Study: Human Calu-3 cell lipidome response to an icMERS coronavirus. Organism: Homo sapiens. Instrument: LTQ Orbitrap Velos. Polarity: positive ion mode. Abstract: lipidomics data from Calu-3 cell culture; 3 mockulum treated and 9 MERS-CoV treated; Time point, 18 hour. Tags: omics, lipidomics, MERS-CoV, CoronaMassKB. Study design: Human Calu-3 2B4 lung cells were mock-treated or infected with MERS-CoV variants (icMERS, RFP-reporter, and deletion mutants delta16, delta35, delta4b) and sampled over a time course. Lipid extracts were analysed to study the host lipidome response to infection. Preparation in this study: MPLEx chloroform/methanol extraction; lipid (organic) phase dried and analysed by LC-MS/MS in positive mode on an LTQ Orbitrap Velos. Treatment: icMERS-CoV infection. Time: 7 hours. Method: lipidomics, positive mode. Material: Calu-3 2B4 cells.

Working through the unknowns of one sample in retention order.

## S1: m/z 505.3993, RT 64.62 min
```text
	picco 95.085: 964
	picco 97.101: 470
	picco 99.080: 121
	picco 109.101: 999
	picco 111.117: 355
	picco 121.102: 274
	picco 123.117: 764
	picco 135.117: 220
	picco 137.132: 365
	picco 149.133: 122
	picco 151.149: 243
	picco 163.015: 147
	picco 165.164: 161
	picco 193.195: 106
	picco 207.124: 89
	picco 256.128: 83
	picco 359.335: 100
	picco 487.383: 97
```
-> Ion formula probably C30H53N2O4+. This scan alone may not settle the call.
Assigned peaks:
- 193.195: C14H25+
- 165.164: C12H21+
- 151.149: C11H19+
- 149.133: C11H17+
- 137.132: C10H17+
- 135.117: C10H15+
- 123.117: C9H15+
- 121.102: C9H13+
- 111.117: C8H15+
- 109.101: C8H13+
- 99.080: C6H11O+
- 97.101: C7H13+
- 95.085: C7H11+

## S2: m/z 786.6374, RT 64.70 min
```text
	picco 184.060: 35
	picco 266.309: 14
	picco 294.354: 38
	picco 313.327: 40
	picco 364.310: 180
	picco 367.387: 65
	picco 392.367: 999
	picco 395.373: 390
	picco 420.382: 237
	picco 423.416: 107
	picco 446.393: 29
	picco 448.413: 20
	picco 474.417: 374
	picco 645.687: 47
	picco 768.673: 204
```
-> The ion is C45H89NO7P+. This scan alone may not settle the call.

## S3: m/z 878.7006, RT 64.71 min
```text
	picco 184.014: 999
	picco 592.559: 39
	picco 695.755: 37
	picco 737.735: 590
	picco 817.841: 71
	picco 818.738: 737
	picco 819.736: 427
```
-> Ion formula probably C52H97NO7P+. This scan alone may not settle the call.

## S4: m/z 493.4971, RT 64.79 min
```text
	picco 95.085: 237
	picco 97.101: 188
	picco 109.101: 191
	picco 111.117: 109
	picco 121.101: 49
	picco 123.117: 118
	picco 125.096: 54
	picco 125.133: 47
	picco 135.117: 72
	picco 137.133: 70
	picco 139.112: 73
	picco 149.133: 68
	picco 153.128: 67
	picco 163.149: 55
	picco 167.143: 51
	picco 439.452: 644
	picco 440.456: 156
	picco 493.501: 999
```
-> Ion formula probably C33H65O2+. This scan alone may not settle the call.
Assigned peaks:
- 493.501: C33H65O2+ precursor
- 439.452: C29H59O2+
- 167.143: C11H19O+
- 163.149: C12H19+
- 153.128: C10H17O+
- 149.133: C11H17+
- 139.112: C9H15O+
- 137.133: C10H17+
- 135.117: C10H15+
- 125.133: C9H17+
- 125.096: C8H13O+
- 123.117: C9H15+
- 121.101: C9H13+
- 111.117: C8H15+
- 109.101: C8H13+
- 97.101: C7H13+
- 95.085: C7H11+

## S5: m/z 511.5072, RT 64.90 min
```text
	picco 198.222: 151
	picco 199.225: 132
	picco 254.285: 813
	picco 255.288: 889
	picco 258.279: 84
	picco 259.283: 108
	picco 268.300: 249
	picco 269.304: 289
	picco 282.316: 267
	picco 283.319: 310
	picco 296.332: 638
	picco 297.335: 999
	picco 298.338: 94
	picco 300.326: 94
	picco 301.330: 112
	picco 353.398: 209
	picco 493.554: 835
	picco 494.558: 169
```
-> The ion is C33H67O3+. This scan alone may not settle the call.

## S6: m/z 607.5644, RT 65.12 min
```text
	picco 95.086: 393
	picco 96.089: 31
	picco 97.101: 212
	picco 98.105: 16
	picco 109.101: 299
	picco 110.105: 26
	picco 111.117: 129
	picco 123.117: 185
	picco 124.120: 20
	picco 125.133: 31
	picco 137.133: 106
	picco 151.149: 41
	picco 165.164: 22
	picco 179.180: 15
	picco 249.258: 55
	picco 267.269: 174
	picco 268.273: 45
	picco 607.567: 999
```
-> The ion is C39H75O4+. Class: Glycerolipids.
Assigned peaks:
- 607.567: C39H75O4+ precursor
- 267.269: C18H35O+
- 249.258: C18H33+
- 165.164: C12H21+
- 151.149: C11H19+
- 137.133: C10H17+
- 125.133: C9H17+
- 123.117: C9H15+
- 111.117: C8H15+
- 109.101: C8H13+
- 97.101: C7H13+
- 95.086: C7H11+

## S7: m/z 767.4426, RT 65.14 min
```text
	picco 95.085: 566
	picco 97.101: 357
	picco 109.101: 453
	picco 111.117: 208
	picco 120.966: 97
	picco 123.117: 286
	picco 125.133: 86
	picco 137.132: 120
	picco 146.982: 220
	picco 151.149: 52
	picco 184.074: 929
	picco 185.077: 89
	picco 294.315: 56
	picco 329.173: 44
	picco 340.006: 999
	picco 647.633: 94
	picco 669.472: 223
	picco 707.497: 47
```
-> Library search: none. Formula: undetermined. By mass alone: 151.149 C11H19+, 137.132 C10H17+, 125.133 C9H17+, 123.117 C9H15+, 111.117 C8H15+, 109.101 C8H13+, 97.101 C7H13+, 95.085 C7H11+.

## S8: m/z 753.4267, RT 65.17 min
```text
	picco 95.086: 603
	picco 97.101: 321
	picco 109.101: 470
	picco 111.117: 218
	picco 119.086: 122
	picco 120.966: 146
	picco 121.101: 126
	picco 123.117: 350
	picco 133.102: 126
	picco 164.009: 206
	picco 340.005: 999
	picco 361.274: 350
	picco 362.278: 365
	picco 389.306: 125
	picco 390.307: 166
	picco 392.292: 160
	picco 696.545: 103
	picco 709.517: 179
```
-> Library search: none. Formula: undetermined. By mass alone: 133.102 C10H13+, 123.117 C9H15+, 121.101 C9H13+, 119.086 C9H11+, 111.117 C8H15+, 109.101 C8H13+, 97.101 C7H13+, 95.086 C7H11+.
